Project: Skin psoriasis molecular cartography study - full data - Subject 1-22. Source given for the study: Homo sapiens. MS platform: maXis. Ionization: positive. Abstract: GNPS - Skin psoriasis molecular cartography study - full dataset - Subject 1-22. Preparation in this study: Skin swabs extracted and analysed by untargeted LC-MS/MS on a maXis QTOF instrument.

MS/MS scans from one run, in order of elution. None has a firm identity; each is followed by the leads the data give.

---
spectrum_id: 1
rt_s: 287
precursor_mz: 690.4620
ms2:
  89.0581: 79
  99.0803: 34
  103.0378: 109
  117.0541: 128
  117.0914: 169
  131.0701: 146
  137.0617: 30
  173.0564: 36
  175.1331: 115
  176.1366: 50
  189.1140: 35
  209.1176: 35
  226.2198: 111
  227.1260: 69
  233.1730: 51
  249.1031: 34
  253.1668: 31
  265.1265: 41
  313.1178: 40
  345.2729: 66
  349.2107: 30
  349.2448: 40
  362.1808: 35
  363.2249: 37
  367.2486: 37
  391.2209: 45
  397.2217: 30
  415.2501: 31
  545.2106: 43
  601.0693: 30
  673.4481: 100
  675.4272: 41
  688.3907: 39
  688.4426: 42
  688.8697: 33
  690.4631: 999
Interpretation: By mass alone: 117.0541 C5H9O3+, 103.0378 C4H7O3+.

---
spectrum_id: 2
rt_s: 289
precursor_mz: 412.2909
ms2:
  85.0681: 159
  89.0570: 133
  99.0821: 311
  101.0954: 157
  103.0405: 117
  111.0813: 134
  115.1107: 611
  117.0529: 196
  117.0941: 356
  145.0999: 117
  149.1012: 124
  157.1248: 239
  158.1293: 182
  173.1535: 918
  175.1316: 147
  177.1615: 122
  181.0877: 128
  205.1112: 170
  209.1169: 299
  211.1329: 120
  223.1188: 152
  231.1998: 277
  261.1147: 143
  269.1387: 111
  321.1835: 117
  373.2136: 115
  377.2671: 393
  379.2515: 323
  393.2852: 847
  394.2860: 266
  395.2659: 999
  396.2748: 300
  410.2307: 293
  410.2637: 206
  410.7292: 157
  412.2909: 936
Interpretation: Neutral losses: NH3 to 395.2659. By mass alone: 111.0813 C7H11O+.

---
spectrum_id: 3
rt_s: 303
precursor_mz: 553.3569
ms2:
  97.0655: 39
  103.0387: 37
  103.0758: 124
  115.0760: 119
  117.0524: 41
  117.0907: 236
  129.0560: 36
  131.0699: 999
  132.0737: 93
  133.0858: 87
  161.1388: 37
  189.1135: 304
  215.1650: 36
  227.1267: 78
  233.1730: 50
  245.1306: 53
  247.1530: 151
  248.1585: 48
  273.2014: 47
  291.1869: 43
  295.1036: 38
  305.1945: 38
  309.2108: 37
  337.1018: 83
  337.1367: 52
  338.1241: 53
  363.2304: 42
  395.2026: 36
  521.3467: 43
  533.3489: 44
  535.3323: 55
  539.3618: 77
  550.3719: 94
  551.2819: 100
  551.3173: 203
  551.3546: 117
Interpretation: By mass alone: 115.0760 C6H11O2+, 103.0758 C5H11O2+.

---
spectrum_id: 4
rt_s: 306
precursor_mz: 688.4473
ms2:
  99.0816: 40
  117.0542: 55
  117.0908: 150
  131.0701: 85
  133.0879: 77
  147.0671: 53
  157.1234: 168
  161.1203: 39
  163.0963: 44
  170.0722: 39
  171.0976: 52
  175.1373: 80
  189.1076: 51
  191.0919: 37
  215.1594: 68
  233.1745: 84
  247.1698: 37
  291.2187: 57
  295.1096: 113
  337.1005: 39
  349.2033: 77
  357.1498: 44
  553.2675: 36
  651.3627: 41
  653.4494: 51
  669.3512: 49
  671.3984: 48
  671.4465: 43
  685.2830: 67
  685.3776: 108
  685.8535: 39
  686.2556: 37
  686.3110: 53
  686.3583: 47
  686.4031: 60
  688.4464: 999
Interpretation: By mass alone: 117.0542 C5H9O3+, 99.0816 C6H11O+.

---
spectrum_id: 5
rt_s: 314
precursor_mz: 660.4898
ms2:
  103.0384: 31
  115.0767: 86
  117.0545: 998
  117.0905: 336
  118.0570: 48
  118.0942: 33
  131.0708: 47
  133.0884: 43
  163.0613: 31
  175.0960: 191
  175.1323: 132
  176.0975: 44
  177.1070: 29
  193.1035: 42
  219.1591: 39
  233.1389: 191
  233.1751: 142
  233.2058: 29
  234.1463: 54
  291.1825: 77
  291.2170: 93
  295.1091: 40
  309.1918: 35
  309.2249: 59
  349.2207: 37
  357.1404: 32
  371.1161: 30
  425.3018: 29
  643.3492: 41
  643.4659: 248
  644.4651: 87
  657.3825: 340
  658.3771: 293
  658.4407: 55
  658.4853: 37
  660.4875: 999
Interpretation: Best ion formula, uncertain: C32H70NO12+. The call may need more than this one scan.
Assigned peaks: 117.0545 C5H9O3+; 117.0905 C6H13O2+; 131.0708 C6H11O3+; 175.0960 C8H15O4+; 175.1323 C9H19O3+; 233.1389 C11H21O5+; 233.1751 C12H25O4+; 291.2170 C15H31O5+; 309.2249 C15H33O6+; 643.4659 C32H67O12+

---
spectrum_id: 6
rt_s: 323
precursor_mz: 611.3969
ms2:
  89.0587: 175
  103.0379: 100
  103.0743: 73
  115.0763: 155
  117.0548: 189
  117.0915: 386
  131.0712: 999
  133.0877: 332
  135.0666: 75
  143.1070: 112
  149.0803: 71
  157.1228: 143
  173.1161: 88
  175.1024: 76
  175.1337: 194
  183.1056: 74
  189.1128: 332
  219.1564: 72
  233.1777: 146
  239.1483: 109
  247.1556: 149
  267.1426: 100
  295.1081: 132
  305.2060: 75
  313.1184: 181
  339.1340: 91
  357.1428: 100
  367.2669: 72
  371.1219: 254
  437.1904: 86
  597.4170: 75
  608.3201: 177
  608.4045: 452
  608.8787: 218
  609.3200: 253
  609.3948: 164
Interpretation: By mass alone: 157.1228 C9H17O2+, 117.0915 C6H13O2+, 117.0548 C5H9O3+, 115.0763 C6H11O2+, 103.0379 C4H7O3+, 89.0587 C4H9O2+.

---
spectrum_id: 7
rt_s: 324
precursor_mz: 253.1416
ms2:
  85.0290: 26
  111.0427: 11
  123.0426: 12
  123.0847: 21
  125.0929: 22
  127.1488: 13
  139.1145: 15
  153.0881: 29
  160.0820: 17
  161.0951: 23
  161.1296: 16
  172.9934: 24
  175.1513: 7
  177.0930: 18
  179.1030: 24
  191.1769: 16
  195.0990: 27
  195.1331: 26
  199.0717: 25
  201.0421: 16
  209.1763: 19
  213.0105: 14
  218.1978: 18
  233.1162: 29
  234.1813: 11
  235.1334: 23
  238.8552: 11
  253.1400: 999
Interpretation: The ion is C12H22NaO4+. Another ion of the same compound would help confirm this.

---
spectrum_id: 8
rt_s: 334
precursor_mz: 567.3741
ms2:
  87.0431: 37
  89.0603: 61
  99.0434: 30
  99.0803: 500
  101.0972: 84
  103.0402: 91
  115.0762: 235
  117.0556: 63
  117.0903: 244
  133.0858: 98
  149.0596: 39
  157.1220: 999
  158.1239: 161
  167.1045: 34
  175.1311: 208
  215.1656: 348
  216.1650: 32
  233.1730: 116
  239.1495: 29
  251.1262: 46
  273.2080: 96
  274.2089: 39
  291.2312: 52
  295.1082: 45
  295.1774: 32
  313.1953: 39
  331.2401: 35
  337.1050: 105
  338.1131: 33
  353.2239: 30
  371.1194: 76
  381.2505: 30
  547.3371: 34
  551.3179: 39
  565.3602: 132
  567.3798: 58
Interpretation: By mass alone: 115.0762 C6H11O2+, 101.0972 C6H13O+, 89.0603 C4H9O2+.
